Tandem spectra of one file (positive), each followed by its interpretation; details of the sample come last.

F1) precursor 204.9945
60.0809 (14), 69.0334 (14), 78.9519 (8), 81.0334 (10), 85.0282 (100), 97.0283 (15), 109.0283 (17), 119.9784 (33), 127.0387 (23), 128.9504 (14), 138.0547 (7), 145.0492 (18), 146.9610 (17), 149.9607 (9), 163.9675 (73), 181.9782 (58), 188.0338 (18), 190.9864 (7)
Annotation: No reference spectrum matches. No formula scored well. tR 22 s.

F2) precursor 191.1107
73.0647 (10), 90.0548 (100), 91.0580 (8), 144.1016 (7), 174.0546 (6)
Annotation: The ion is C8H16NO4+. Likely class: Carboxylic acids and derivatives. The selected precursor is its M+1 isotope peak. tR 50 s.

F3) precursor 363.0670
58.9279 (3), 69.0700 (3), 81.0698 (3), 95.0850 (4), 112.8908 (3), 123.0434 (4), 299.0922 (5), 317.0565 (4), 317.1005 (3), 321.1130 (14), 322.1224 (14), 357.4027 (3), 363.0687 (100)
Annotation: Tentative composition C15H16NaO9+. Another ion of the same compound would help confirm this. tR 79 s.

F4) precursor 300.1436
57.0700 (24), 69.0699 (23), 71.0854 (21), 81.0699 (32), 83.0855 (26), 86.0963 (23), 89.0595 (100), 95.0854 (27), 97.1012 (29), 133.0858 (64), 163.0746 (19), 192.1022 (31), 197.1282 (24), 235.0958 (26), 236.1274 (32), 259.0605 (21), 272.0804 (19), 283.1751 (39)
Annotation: Tentative composition C14H22NO6+. tR 87 s.
Peaks:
  236.1274 = C13H18NO3+ loss of CH2O2 + H2O
  235.0958 = C13H15O4+ loss of CH7NO2
  192.1022 = C11H14NO2+ loss of C3H8O4
  163.0746 = C10H11O2+ loss of C4H11NO4
  133.0858 = C6H13O3+ loss of C8H9NO3
  97.1012 = C7H13+
  95.0854 = C7H11+
  89.0595 = C4H9O2+
  86.0963 = C5H12N+
  83.0855 = C6H11+
  81.0699 = C6H9+
  71.0854 = C5H11+
  69.0699 = C5H9+
  57.0700 = C4H9+

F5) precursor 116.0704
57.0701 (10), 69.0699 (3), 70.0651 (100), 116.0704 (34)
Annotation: C5H10NO2+; most likely C5H9NO2 as [M+H]+. No structure assigned. Likely class: Carboxylic acids and derivatives. tR 140 s.
Structure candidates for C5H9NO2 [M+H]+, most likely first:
  Proline, O=C(O)C1CCCN1, p=45%
  other, p=55%
Peaks:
  116.0704 = C5H10NO2+ precursor
  70.0651 = C4H8N+ loss of CH2O2
  57.0701 = C4H9+ loss of CHNO2

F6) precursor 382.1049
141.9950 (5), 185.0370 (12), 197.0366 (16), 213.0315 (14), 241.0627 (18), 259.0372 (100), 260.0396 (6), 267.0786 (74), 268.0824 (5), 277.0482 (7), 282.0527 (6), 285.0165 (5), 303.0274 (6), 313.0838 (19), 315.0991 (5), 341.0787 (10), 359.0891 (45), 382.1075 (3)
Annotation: Probably not a sample metabolite as such: iron adduct ion, FeC15H24N3O5+. tR 147 s.

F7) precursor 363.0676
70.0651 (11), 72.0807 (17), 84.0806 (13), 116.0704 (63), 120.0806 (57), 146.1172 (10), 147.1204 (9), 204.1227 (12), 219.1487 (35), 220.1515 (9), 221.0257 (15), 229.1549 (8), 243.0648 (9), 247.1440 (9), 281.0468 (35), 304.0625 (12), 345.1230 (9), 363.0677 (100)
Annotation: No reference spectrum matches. Candidate ion formulas, none certain: C13H19N2O6S2+ (66% of fragment height). Small ions: 146.1172 C7H16NO2+, 120.0806 C8H10N+, 116.0704 C5H10NO2+, 84.0806 C5H10N+, 72.0807 C4H10N+, 70.0651 C4H8N+. tR 161 s.

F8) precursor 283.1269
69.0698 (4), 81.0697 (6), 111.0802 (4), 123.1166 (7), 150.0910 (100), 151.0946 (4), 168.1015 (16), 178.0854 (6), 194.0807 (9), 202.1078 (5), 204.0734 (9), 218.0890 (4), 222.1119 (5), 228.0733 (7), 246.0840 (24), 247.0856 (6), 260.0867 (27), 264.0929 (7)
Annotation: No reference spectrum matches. No formula scored well. Small ions: 150.0910 C9H12NO+, 123.1166 C9H15+, 81.0697 C6H9+. tR 187 s.

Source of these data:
Organism or sample type: Alternaria
MS platform: Q Exactive
Method: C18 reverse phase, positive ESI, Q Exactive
Material: fungal culture extract
Time: 3 weeks
Extract: ethyl acetate
Data set: Chemical and Genetic Fungal Diversity
Tags: LCMS, ALTERNARIA
